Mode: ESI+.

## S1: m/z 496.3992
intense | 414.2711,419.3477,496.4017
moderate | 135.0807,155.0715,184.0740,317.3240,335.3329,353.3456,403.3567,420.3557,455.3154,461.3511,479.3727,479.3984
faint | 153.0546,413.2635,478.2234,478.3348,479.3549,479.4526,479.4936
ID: Losses from the precursor: NH3 to 479.3727. No confident formula. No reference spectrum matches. Observed at 5.0 min.

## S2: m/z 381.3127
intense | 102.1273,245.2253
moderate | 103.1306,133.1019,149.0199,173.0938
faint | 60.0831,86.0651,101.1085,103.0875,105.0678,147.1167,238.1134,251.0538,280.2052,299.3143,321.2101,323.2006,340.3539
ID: Fragments with one fitting formula: 147.1167 C11H15+, 133.1019 C10H13+, 103.0875 C4H11N2O+, 102.1273 C6H16N+. Formula candidates: C22H41N2O3+ 0.11. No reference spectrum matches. Observed at 5.0 min.

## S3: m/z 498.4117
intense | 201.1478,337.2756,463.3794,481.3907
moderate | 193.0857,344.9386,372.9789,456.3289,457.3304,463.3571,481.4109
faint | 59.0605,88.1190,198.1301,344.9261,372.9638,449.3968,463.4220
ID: Tentative composition C29H56NO5+. Confidence 0.73. Observed at 5.1 min.
Peaks:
  193.0857 C11H13O3+
  201.1478 C11H21O3+
  337.2756 C21H37O3+ loss of C8H19NO2
  463.3794 C29H51O4+ loss of H2O + NH3
  481.3907 C29H53O5+ loss of NH3

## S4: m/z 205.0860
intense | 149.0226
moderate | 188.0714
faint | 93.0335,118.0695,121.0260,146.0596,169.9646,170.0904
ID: [M+H-H2O]+ of C12H14O4; a weak lead is Monobutyl phthalate, CCCCOC(=O)c1ccccc1C(=O)O or something close to it. Confidence 0.62. Observed at 5.1 min.
Peaks:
  149.0226 C8H5O3+ loss of C4H8
Possible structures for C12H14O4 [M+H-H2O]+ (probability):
  Monobutyl phthalate, CCCCOC(=O)c1ccccc1C(=O)O: 0.36
  other: 0.64

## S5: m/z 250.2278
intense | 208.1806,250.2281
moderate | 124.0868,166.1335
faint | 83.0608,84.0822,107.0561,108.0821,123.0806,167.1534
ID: Likely formula C15H27N3 ([M+H]+, ion C15H28N3+). Confidence 0.87. Observed at 5.2 min.
Peaks:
  83.0608 C4H7N2+ loss of C11H21N
  124.0868 C6H10N3+ loss of C9H18
  166.1335 C9H16N3+ loss of C6H12
  167.1534 C10H19N2+ loss of C5H9N
  208.1806 C12H22N3+ loss of C3H6
  250.2281 precursor

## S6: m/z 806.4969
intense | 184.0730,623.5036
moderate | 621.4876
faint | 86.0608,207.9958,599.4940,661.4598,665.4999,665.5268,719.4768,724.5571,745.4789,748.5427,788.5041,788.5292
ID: Tentatively the lipid PS 38:7 (C44H72NO10P, [M+H]+). Confidence 0.68. Observed at 5.4 min.
Peaks:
  86.0608 C4H8NO+
  184.0730 C5H15NO4P+
  623.5036 C41H67O4+ loss of C3H6NO6P
  661.4598 C39H66O6P+ loss of C5H7NO4

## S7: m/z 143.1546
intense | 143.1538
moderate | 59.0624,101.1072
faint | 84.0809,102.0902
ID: Likely formula C8H18N2 ([M+H]+, ion C8H19N2+). Confidence 0.87. Observed at 5.4 min.
Peaks:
  84.0809 C5H10N+ loss of C3H9N
  101.1072 C5H13N2+ loss of C3H6
  143.1538 precursor
Possible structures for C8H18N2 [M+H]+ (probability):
  N,N'-di(propan-2-yl)ethene-1,2-diamine, CC(C)NC=CNC(C)C: 0.06
  N,N'-di(propan-2-yl)ethanimidamide, CC(=NC(C)C)NC(C)C: 0.06
  other: 0.88

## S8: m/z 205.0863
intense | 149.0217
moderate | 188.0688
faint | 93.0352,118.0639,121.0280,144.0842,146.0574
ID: Tentative composition C12H13O3+. A better scan would help confirm this. Some main peaks are unassigned, so the spectrum may be mixed. Observed at 5.4 min.

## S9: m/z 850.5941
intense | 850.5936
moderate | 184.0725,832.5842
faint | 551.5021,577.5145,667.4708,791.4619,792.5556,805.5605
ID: Likely the lipid PC 40:6;O (C48H84NO9P, [M+H]+). Confidence 0.81. Observed at 5.6 min.
Peaks:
  184.0725 C5H15NO4P+
  551.5021 C35H67O4+
  667.4708 C38H68O7P+ loss of C10H17NO2
  792.5556 C45H79NO8P+ loss of C3H6O
  832.5842 C48H83NO8P+ loss of H2O
  850.5936 precursor

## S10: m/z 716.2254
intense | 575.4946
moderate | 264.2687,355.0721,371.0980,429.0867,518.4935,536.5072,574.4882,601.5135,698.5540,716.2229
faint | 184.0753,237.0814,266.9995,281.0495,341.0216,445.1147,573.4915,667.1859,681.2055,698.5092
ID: Likely siloxane background ion. A better scan would help confirm this. Confidence 0.93. Observed at 6.0 min.

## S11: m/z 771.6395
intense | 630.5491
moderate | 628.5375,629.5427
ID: Tentatively the lipid SM 39:2;O2 (C44H87N2O6P, [M+H]+). Confidence 0.65. Observed at 7.1 min.

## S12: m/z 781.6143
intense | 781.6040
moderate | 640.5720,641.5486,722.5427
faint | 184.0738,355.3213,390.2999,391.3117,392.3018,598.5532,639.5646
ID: Likely the lipid SM 38:1;O2 (C43H87N2O6P, [M+Na]+). Confidence 0.90. Observed at 7.2 min.
Peaks:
  640.5720 C37H80NNaO3P+ loss of C6H7NO3
  722.5427 C40H78NNaO6P+ loss of C3H9N

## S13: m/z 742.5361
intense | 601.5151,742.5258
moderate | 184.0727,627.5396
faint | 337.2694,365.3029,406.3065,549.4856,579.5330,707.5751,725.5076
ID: Tentative composition C41H77NO8P+. Confidence 0.83. Observed at 7.6 min.
Peaks:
  184.0727 C5H15NO4P+
  579.5330 C37H71O4+ loss of C4H6NO4P
  601.5151 C39H69O4+ loss of C2H8NO4P

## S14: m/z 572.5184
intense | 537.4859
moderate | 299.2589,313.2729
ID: Tentative composition C34H70NO5+. Observed at 7.6 min.
Peaks:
  299.2589 C18H35O3+
  313.2729 C19H37O3+
  537.4859 C34H65O4+ loss of H2O + NH3

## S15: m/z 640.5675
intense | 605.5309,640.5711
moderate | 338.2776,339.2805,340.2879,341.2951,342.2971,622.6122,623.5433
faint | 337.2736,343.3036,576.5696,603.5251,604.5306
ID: Losses from the precursor: NH3 to 623.5433, H2O + NH3 to 605.5309. No confident formula. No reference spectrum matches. Observed at 7.7 min.

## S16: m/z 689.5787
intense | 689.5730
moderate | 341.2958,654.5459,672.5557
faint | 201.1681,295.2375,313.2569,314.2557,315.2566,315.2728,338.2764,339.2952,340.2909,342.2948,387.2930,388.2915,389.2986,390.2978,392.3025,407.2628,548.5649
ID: Losses from the precursor: NH3 to 672.5557, H2O + NH3 to 654.5459. No confident formula. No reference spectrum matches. Observed at 7.7 min.

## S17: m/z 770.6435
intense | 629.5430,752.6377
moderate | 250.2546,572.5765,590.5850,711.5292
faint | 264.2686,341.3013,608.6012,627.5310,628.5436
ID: Composition C45H88NO8+; not identified further. Confidence 0.90. Observed at 7.7 min.
Peaks:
  250.2546 C17H32N+
  264.2686 C18H34N+
  572.5765 C39H74NO+ loss of C6H14O7
  590.5850 C39H76NO2+ loss of C6H12O6
  608.6012 C39H78NO3+ loss of C6H10O5
  752.6377 C45H86NO7+ loss of H2O

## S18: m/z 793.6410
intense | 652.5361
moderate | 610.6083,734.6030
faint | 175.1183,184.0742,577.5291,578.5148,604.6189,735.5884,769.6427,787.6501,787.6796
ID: Tentatively the lipid PC 35:0 (C43H86NO8P, [M+NH4]+). Confidence 0.66. Observed at 7.7 min.
Peaks:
  577.5291 C34H74O4P+
  734.6030 C41H85NO7P+ loss of C2H5NO

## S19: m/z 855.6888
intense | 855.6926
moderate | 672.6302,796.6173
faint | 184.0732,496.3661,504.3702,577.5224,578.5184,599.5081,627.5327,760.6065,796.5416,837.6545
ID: Likely the lipid SM 42:0;O3 (C47H97N2O7P, [M+Na]+). Confidence 0.84. Observed at 8.0 min.
Peaks:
  578.5184 C36H68NO4+
  796.6173 C44H88NNaO7P+ loss of C3H9N
  855.6926 precursor

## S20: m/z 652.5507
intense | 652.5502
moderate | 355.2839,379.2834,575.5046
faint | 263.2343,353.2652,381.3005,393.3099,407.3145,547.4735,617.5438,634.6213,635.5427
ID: Tentative composition C39H74NO6+. Observed at 8.1 min.
Peaks:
  355.2839 C21H39O4+
  379.2834 C23H39O4+
  381.3005 C23H41O4+
  407.3145 C25H43O4+
  547.4735 C35H63O4+ loss of C4H11NO2
  575.5046 C37H67O4+ loss of C2H7NO2
  652.5502 precursor

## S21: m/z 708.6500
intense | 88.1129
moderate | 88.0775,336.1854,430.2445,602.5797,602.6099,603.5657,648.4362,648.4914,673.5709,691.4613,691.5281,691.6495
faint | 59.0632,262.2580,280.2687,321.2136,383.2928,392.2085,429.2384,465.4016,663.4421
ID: Tentative composition C44H86NO5+. Observed at 8.2 min.

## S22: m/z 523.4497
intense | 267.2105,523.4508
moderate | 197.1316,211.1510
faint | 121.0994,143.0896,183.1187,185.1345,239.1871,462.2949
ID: Composition C36H59O2+; not identified further. A better scan would help confirm this. Confidence 0.94. Observed at 8.2 min.
Peaks:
  197.1316 C15H17+
  267.2105 C20H27+
  523.4508 precursor

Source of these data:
Source: Mus musculus
Study design: Untargeted lipidomics compares hepatic lipid profiles of wild type and knockout mice fed a high fat diet for 10 weeks. Each sample pooled liver tissue from three mice of the same group.
Method: QTOF positive mode
Material: liver
Medium: high fat diet for 10 weeks
Genotype: knockout
Study: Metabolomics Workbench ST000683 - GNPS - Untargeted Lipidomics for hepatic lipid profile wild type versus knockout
